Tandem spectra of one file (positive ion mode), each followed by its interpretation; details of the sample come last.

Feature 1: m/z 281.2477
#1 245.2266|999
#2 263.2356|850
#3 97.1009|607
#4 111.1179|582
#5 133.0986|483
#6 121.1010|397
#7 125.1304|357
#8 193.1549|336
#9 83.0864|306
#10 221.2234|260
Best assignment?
Ion formula C18H33O2+; adduct and structure open. Retention time: 429 s.

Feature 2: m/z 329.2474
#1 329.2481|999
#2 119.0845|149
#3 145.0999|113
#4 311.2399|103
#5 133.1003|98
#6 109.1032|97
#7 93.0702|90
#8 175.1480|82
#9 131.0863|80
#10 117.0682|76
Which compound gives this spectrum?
Ion formula C22H33O2+; adduct and structure open. Retention time: 420 s.

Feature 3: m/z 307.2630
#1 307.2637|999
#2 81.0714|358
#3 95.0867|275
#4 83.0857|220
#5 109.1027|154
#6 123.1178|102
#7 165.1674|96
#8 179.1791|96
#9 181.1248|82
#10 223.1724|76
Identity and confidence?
Ion formula C20H35O2+; adduct and structure open. Retention time: 441 s.

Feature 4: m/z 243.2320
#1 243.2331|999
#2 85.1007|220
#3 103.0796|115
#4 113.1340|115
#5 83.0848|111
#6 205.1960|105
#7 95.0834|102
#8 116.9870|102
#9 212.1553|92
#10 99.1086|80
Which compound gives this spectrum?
Likely formula C15H30O2 ([M+H]+, ion C15H31O2+). Retention time: 422 s.

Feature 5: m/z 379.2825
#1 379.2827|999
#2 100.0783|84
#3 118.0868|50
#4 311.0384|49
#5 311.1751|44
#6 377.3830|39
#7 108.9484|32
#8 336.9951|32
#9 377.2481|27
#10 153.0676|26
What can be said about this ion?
Tentative composition C23H39O4+. A better scan would help confirm this. Retention time: 420 s.

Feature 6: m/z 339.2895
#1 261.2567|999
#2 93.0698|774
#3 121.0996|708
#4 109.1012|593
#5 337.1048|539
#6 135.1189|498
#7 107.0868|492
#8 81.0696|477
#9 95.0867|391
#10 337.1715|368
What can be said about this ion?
Tentative composition C21H39O3+. A better scan would help confirm this. Retention time: 429 s.

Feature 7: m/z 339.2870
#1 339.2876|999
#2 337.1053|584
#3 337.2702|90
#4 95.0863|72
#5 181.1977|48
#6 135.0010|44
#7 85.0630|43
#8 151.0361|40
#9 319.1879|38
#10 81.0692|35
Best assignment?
No confident formula. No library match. Retention time: 443 s.

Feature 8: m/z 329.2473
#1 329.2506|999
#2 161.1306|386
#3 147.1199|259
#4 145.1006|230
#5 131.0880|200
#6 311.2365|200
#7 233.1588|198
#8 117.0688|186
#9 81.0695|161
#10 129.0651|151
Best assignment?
Mass differences fit H2O to 311.2365. Low-mass fragments fit 145.1006 C11H13+, 81.0695 C6H9+. No confident formula. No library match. Retention time: 419 s.

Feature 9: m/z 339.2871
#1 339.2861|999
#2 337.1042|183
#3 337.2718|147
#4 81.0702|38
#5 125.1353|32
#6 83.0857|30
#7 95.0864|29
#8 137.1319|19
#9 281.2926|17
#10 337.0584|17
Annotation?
Ion formula C19H40NaO3+; adduct and structure open. This ion alone may not settle the call. Retention time: 443 s.

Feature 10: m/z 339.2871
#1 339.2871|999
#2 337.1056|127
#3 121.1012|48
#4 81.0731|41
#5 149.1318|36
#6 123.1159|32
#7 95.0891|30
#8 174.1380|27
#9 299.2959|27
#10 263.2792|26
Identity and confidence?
Low-mass fragments fit 149.1318 C11H17+, 121.1012 C9H13+. No confident formula. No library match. Retention time: 410 s.

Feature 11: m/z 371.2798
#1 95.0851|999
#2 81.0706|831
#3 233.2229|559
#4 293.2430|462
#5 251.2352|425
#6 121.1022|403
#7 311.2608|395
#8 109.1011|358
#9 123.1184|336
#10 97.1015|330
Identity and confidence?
Tentative composition C21H39O5+. A better scan would help confirm this. Retention time: 411 s.

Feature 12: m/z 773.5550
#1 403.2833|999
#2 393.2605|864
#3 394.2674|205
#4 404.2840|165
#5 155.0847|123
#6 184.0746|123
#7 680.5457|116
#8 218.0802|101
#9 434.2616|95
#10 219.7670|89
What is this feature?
No confident formula. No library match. Retention time: 414 s.

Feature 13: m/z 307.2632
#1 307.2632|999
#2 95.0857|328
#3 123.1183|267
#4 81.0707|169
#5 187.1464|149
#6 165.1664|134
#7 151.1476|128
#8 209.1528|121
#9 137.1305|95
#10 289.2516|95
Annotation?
Ion formula C20H35O2+; adduct and structure open. A better scan would help confirm this. Retention time: 440 s.

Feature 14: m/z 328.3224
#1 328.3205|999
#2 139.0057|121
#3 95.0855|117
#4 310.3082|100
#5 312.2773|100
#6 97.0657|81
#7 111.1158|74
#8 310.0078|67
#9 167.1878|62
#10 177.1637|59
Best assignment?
Ion formula C20H42NO2+; adduct and structure open. A better scan would help confirm this. Retention time: 438 s.

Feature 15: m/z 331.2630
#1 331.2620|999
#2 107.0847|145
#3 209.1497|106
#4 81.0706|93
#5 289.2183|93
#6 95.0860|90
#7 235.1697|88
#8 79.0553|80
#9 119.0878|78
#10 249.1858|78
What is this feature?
A weak lead: FA 22:5, C22H34O2, [M+H]+. Retention time: 432 s.

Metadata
Species: Homo sapiens
Acquired on: impact
Study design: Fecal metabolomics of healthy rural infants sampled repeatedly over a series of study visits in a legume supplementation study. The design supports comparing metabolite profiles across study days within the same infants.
Time: day 0
Extract: ethanol-water (9:1)
Material: feces
Clinical group: healthy
Method: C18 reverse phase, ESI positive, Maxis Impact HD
Dataset: Malawi Legume Study
